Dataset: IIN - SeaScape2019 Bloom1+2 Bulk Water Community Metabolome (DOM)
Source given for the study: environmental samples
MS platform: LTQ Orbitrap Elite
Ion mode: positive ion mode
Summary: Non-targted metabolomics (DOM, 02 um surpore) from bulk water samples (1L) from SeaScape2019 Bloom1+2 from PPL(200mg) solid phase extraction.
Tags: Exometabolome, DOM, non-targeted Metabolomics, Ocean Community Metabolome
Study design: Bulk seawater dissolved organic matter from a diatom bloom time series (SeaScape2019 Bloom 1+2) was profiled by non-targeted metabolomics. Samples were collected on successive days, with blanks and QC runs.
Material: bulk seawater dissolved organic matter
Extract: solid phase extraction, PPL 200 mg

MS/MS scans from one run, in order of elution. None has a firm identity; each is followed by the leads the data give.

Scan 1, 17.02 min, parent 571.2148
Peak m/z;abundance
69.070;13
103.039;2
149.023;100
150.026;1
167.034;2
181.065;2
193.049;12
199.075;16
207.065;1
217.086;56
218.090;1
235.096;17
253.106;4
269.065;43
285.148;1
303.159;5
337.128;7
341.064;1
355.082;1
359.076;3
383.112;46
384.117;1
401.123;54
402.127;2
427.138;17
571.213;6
Best ion formula, uncertain: C30H35O11+.
Peak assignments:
571.213 = precursor
427.138 = C23H23O8+
401.123 = C21H21O8+
383.112 = C21H19O7+
337.128 = C17H21O7+
303.159 = C18H23O4+
269.065 = C12H13O7+
253.106 = C13H17O5+
235.096 = C13H15O4+
217.086 = C13H13O3+
199.075 = C13H11O2+
193.049 = C10H9O4+
149.023 = C8H5O3+
69.070 = C5H9+

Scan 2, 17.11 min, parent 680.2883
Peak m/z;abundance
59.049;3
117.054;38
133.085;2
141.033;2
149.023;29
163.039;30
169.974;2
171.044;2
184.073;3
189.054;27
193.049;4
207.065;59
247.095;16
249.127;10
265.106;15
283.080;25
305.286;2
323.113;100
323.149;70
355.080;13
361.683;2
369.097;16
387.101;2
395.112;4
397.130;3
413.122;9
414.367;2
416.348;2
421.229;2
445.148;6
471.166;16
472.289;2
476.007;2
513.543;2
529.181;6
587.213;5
Ion C33H46NO14+, likely [M+NH4]+ of C33H42O14; structure open.
Peak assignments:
445.148 = C23H25O9+
413.122 = C22H21O8+
369.097 = C20H17O7+
355.080 = C19H15O7+
283.080 = C13H15O7+
265.106 = C14H17O5+
249.127 = C18H17O+
247.095 = C14H15O4+
207.065 = C11H11O4+
189.054 = C11H9O3+
163.039 = C9H7O3+
149.023 = C8H5O3+
117.054 = C5H9O3+

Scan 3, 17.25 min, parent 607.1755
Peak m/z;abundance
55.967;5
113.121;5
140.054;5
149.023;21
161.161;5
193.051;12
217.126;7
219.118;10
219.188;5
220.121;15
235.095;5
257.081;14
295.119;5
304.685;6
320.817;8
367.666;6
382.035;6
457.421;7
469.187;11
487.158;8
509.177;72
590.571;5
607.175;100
Best ion formula, uncertain: C30H32NaO12+.
Peak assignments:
607.175 = precursor
509.177 = C26H30NaO9+
487.158 = C25H27O10+
257.081 = C15H13O4+
235.095 = C13H15O4+
149.023 = C8H5O3+

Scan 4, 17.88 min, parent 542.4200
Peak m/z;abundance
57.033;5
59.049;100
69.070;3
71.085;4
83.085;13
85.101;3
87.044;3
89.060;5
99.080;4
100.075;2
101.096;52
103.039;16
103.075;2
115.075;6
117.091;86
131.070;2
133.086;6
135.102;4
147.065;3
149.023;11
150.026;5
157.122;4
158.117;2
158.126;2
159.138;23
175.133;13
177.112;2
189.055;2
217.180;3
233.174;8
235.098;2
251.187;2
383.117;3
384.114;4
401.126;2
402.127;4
Ranked ion formulas (unconfirmed): C31H60NO4S+ 0.10. Low-mass fragments fit 159.138 C9H19O2+, 133.086 C6H13O3+, 117.091 C6H13O2+, 115.075 C6H11O2+, 103.039 C4H7O3+, 101.096 C6H13O+, 89.060 C4H9O2+, 83.085 C6H11+, 59.049 C3H7O+.

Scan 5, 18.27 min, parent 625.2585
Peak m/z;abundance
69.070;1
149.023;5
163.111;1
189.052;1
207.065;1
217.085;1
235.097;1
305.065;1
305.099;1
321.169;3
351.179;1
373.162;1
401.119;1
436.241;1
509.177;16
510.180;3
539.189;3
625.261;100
Ion C32H42NaO11+, likely [M+Na]+ of C32H42O11; structure open.
Peak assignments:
625.261 = precursor
509.177 = C26H30NaO9+
373.162 = C19H26NaO6+
321.169 = C18H25O5+
235.097 = C13H15O4+
217.085 = C13H13O3+
207.065 = C11H11O4+
149.023 = C8H5O3+

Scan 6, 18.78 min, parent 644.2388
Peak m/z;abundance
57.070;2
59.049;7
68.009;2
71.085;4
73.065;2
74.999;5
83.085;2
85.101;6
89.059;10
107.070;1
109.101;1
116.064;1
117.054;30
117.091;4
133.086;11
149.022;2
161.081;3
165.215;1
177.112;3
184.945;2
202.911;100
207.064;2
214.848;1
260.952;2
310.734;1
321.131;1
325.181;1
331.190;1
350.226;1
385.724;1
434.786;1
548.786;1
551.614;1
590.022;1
Low-mass fragments fit 133.086 C6H13O3+, 117.054 C5H9O3+, 89.059 C4H9O2+, 85.101 C6H13+, 59.049 C3H7O+.

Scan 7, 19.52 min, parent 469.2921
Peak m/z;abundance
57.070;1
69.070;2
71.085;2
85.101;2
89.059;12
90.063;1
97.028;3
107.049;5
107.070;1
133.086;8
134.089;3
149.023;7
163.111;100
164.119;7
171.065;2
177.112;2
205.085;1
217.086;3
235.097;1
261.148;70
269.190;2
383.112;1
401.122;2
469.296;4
Best ion formula, uncertain: C29H41O5+.
Peak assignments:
469.296 = precursor
261.148 = C16H21O3+
163.111 = C11H15O+
149.023 = C8H5O3+
107.049 = C7H7O+

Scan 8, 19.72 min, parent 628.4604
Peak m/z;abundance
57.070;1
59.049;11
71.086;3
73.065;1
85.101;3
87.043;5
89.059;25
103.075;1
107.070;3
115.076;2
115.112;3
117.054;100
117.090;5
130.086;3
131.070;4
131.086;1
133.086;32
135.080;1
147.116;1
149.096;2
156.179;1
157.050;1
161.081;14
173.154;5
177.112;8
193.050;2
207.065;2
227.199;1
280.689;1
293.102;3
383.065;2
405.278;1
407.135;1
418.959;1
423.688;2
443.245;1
[M+NH4]+ of C31H62O11; a weak lead is CCCCCCCCCCCCOCCOCCOCCOCCOCCOCCOCCOCCOCC(=O)OC or something close to it. Likely class: Carboxylic acids and derivatives.
Ranked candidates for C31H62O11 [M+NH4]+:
CCCCCCCCCCCCOCCOCCOCCOCCOCCOCCOCCOCCOCC(=O)OC (65%)
other (35%)
Peak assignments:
177.112 = C8H17O4+
173.154 = C10H21O2+
161.081 = C7H13O4+
133.086 = C6H13O3+
131.070 = C6H11O3+
117.090 = C6H13O2+
117.054 = C5H9O3+
89.059 = C4H9O2+
87.043 = C4H7O2+
59.049 = C3H7O+

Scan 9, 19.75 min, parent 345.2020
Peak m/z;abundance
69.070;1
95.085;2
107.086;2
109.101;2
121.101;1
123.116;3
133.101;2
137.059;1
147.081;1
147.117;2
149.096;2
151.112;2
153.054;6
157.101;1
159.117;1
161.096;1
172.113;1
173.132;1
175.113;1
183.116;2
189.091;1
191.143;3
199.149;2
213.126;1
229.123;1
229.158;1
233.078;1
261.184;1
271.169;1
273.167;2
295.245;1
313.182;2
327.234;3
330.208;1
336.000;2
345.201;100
Best ion formula, uncertain: C19H30NaO4+.
Peak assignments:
345.201 = precursor
271.169 = C18H23O2+
261.184 = C17H25O2+
233.078 = C11H14NaO4+
229.158 = C16H21O+
191.143 = C13H19O+
189.091 = C12H13O2+
183.116 = C14H15+
173.132 = C13H17+
161.096 = C11H13O+
159.117 = C12H15+
157.101 = C12H13+
153.054 = C8H9O3+
151.112 = C10H15O+
149.096 = C10H13O+
147.117 = C11H15+
147.081 = C10H11O+
137.059 = C8H9O2+
133.101 = C10H13+
123.116 = C9H15+
121.101 = C9H13+
109.101 = C8H13+
107.086 = C8H11+
95.085 = C7H11+
69.070 = C5H9+

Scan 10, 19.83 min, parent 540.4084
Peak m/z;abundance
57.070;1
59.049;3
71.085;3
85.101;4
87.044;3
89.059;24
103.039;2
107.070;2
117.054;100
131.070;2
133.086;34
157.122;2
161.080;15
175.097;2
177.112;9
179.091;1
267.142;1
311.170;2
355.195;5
Likely CCCCCCCCCCCCOCCOCCOCCOCCOCCOCCOCC(=O)OC or a close isomer (C27H54O9, [M+NH4]+). Likely class: Carboxylic acids and derivatives.
Ranked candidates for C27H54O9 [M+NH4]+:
CCCCCCCCCCCCOCCOCCOCCOCCOCCOCCOCC(=O)OC (76%)
other (24%)
Peak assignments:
355.195 = C15H31O9+
177.112 = C8H17O4+
161.080 = C7H13O4+
133.086 = C6H13O3+
117.054 = C5H9O3+
89.059 = C4H9O2+

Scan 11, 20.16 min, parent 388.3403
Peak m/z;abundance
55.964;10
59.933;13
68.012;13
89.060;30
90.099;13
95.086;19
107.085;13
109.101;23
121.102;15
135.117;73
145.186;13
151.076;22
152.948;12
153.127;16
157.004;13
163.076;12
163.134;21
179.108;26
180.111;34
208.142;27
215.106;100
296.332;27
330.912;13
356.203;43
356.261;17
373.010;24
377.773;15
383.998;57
Best ion formula, uncertain: C22H46NO4+.

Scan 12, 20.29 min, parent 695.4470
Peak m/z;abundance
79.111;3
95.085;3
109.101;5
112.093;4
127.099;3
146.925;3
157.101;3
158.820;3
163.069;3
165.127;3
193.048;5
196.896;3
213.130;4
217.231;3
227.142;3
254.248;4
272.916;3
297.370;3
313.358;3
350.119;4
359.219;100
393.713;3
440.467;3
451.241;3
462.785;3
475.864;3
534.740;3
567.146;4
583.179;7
Best ion formula, uncertain: C40H64NaO8+.
Peak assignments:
359.219 = C20H32NaO4+
193.048 = C10H9O4+
109.101 = C8H13+

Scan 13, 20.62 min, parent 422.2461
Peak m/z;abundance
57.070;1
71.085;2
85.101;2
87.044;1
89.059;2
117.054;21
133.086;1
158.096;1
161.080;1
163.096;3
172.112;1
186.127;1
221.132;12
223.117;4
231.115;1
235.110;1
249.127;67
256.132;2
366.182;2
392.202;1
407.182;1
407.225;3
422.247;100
Low-mass fragments fit 163.096 C7H15O4+, 117.054 C5H9O3+.

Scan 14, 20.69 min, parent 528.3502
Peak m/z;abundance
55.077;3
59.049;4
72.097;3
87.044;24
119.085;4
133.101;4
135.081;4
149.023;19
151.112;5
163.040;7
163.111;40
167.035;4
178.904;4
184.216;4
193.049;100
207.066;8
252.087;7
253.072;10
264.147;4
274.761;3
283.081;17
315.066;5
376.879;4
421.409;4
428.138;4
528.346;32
Best ion formula, uncertain: C28H50NO8+.
Peak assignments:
528.346 = precursor
283.081 = C13H15O7+
252.087 = C12H14NO5+
207.066 = C11H11O4+
193.049 = C10H9O4+
163.111 = C11H15O+
151.112 = C10H15O+
149.023 = C8H5O3+
135.081 = C9H11O+
133.101 = C10H13+
119.085 = C9H11+
87.044 = C4H7O2+

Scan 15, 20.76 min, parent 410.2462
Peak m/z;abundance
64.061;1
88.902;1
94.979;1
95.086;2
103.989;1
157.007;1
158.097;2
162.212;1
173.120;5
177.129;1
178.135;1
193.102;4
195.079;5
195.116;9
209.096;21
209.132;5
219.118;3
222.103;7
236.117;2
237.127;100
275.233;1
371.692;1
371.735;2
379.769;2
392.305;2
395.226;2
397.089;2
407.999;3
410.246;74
Best ion formula, uncertain: C29H32NO+.
Peak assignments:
410.246 = precursor
237.127 = C17H17O+
209.132 = C16H17+
209.096 = C15H13O+
195.116 = C15H15+
195.079 = C14H11O+

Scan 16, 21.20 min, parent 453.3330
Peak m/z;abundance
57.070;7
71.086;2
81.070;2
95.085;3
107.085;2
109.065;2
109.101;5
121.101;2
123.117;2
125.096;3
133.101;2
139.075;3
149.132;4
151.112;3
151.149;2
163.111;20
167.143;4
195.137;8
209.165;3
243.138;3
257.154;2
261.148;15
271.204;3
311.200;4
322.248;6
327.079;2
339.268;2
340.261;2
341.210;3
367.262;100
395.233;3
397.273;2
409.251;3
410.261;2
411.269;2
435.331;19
Best ion formula, uncertain: C30H45O3+.
Peak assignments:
367.262 = C25H35O2+
261.148 = C16H21O3+
195.137 = C12H19O2+
163.111 = C11H15O+
149.132 = C11H17+
109.101 = C8H13+
57.070 = C4H9+
